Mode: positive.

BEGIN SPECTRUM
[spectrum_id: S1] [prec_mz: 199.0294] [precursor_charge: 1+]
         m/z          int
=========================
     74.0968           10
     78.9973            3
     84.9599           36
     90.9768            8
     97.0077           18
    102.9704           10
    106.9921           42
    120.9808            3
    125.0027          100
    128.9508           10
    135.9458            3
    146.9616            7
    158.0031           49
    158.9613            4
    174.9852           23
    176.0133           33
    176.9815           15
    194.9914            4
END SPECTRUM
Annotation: Probably not a sample metabolite as such: calcium adduct ion, CaC8H7N4+. Confidence 0.72. tR 0.2 min.

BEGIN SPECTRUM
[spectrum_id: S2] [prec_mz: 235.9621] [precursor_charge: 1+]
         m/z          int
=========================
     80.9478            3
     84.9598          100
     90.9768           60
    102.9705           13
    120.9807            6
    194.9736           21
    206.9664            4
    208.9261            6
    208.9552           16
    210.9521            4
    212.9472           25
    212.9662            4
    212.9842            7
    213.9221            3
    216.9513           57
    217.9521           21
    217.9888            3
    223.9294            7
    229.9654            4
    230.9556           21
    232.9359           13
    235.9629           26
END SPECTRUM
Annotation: Reads as inorganic or metal-containing ion. Confidence 0.80. tR 0.2 min.

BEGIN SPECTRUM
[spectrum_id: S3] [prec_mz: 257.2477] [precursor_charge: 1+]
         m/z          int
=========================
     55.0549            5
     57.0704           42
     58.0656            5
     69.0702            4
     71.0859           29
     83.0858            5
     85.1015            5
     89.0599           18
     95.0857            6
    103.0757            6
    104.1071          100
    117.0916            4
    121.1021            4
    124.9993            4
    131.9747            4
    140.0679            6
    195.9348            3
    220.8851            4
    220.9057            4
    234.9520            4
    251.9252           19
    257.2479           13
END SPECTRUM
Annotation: Best ion formula, uncertain: C16H33O2+. Some main peaks are unassigned, so the spectrum may be mixed. tR 0.0 min.
